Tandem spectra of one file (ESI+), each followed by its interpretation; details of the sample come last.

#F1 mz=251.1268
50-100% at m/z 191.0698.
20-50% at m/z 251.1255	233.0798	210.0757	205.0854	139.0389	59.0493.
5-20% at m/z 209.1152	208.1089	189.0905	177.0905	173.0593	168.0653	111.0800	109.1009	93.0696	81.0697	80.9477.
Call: Likely formula C14H18O4 ([M+H]+, ion C14H19O4+). Retention 7.2 min.
Peaks:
  m/z 59.0493 C3H7O+
  m/z 81.0697 C6H9+
  m/z 93.0696 C7H9+
  m/z 109.1009 C8H13+
  m/z 111.0800 C7H11O+
  m/z 139.0389 C7H7O3+
  m/z 173.0593 C11H9O2+
  m/z 177.0905 C11H13O2+
  m/z 189.0905 C12H13O2+
  m/z 191.0698 C11H11O3+
  m/z 205.0854 C12H13O3+
  m/z 208.1089 C12H16O3+•
  m/z 251.1255 C14H19O4+ precursor

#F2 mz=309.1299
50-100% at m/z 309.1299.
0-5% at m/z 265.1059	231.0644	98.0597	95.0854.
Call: Best ion formula, uncertain: C14H22NaO6+. This scan alone may not settle the call. Retention 7.5 min.

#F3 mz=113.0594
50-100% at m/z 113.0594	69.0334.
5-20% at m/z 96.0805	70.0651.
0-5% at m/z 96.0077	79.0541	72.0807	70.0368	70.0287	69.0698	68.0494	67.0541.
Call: [M+H-H2O]+ of C6H10O3; best candidate, uncertain: (Hydroxyethyl)methacrylate, C=C(C)C(=O)OCCO. Retention 7.3 min.
Ranked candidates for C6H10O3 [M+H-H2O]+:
  0.67 (Hydroxyethyl)methacrylate, C=C(C)C(=O)OCCO
  0.33 not listed
Peaks:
  m/z 69.0334 C4H5O+
  m/z 113.0594 C6H9O2+ precursor

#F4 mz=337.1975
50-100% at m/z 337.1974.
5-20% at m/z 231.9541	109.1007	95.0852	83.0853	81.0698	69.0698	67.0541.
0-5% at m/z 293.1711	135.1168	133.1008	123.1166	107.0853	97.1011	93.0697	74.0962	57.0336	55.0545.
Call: Best ion formula, uncertain: C17H30NaO5+. This ion alone may not settle the call. Retention 7.4 min.
Peaks:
  m/z 55.0545 C4H7+
  m/z 57.0336 C3H5O+
  m/z 67.0541 C5H7+
  m/z 69.0698 C5H9+
  m/z 81.0698 C6H9+
  m/z 83.0853 C6H11+
  m/z 93.0697 C7H9+
  m/z 95.0852 C7H11+
  m/z 97.1011 C7H13+
  m/z 107.0853 C8H11+
  m/z 109.1007 C8H13+
  m/z 123.1166 C9H15+
  m/z 133.1008 C10H13+
  m/z 135.1168 C10H15+
  m/z 293.1711 C15H26NaO4+
  m/z 337.1974 C17H30NaO5+ precursor

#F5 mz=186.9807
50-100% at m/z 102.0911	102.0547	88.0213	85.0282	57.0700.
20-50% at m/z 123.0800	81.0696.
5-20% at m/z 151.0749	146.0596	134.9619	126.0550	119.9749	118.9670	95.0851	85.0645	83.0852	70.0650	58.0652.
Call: No annotation. Retention 7.4 min.

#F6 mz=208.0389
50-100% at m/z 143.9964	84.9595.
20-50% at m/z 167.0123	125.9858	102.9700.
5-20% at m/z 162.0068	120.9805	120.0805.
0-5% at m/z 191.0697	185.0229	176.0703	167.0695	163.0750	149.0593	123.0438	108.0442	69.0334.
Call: Probably not a sample metabolite as such: calcium adduct ion, CaC7H10N3O2+. This scan alone may not settle the call. Retention 7.1 min.

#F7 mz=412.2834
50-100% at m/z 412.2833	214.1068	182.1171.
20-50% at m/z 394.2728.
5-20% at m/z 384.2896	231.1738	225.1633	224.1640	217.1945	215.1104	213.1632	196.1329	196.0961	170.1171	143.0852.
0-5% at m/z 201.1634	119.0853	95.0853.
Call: Ion formula C26H38NO3+; adduct and structure open. Class: Prenol lipids. Retention 7.5 min.
Peaks:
  m/z 95.0853 C7H11+
  m/z 119.0853 C9H11+
  m/z 143.0852 C11H11+
  m/z 170.1171 C9H16NO2+
  m/z 182.1171 C10H16NO2+
  m/z 196.0961 C10H14NO3+
  m/z 196.1329 C11H18NO2+
  m/z 201.1634 C15H21+
  m/z 213.1632 C16H21+
  m/z 217.1945 C16H25+
  m/z 224.1640 C13H22NO2+
  m/z 225.1633 C17H21+
  m/z 231.1738 C16H23O+
  m/z 384.2896 C25H38NO2+
  m/z 394.2728 C26H36NO2+
  m/z 412.2833 C26H38NO3+ precursor

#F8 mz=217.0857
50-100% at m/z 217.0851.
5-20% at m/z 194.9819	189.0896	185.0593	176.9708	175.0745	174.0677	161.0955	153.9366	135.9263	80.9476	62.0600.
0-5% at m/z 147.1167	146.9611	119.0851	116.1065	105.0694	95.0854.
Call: Ion formula C13H13O3+; adduct and structure open. This ion alone may not settle the call. Retention 7.3 min.

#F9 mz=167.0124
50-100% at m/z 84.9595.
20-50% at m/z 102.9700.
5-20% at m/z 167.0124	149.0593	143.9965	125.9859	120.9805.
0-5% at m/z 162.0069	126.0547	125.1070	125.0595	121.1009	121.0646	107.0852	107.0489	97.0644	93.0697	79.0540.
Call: Likely inorganic or metal-containing ion. Retention 7.2 min.

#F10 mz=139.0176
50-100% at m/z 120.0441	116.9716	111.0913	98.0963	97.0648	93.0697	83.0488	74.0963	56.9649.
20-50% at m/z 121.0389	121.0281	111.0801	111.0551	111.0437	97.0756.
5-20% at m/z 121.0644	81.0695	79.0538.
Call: Unassigned. Retention 7.4 min.

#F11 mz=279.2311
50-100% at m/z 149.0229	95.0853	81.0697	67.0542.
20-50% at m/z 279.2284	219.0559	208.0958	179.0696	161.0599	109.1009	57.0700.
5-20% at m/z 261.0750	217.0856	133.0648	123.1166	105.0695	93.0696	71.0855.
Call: Ion formula C18H31O2+; adduct and structure open. Retention 7.3 min.
Peaks:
  m/z 57.0700 C4H9+
  m/z 67.0542 C5H7+
  m/z 71.0855 C5H11+
  m/z 81.0697 C6H9+
  m/z 93.0696 C7H9+
  m/z 95.0853 C7H11+
  m/z 105.0695 C8H9+
  m/z 109.1009 C8H13+
  m/z 123.1166 C9H15+
  m/z 133.0648 C9H9O+
  m/z 279.2284 C18H31O2+ precursor

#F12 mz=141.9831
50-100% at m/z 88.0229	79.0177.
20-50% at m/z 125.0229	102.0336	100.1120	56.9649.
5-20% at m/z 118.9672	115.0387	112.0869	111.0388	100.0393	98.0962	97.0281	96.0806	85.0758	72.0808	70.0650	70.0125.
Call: Small ions: 79.0177 C5H3O+. Retention 7.2 min.

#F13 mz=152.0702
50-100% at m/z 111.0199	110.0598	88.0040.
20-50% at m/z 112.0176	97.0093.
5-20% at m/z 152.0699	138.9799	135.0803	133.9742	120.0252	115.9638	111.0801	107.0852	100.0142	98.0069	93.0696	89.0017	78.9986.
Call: Likely formula C8H9NO2 ([M+H]+, ion C8H10NO2+). Much of the strong signal is not assigned to this ion. Retention 7.5 min.

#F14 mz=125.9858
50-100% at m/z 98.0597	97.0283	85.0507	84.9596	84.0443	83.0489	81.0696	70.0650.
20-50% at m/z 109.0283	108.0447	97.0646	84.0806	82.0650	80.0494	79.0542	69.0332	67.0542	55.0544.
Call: Unknown. Retention 7.2 min.

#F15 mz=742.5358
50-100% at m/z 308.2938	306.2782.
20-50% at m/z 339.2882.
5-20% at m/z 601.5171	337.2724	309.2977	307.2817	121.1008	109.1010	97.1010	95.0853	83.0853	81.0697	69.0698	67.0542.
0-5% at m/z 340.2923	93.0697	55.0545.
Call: Tentatively LNAPE 18:1/N-18:2, CCCCCC=CCC=CCCCCCCCC(=O)NCCOP(=O)(O)OCC(O)COC(=O)CCCCCCCC=CCCCCCCCC or a related isomer (C41H76NO8P, [M+H]+). Class: Glycerophospholipids. Retention 7.3 min.
Ranked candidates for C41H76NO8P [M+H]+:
  0.56 LNAPE 18:1/N-18:2, CCCCCC=CCC=CCCCCCCCC(=O)NCCOP(=O)(O)OCC(O)COC(=O)CCCCCCCC=CCCCCCCCC
  0.44 not listed
Peaks:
  m/z 55.0545 C4H7+
  m/z 67.0542 C5H7+
  m/z 69.0698 C5H9+
  m/z 81.0697 C6H9+
  m/z 83.0853 C6H11+
  m/z 93.0697 C7H9+
  m/z 95.0853 C7H11+
  m/z 97.1010 C7H13+
  m/z 109.1010 C8H13+
  m/z 121.1008 C9H13+
  m/z 306.2782 C20H36NO+
  m/z 308.2938 C20H38NO+
  m/z 337.2724 C21H37O3+
  m/z 339.2882 C21H39O3+
  m/z 601.5171 C39H69O4+

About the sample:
Acquired on: Q Exactive
Sample: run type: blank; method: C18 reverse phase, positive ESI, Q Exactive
Project: Chemical and Genetic Fungal Diversity
Keywords: LCMS, ALTERNARIA
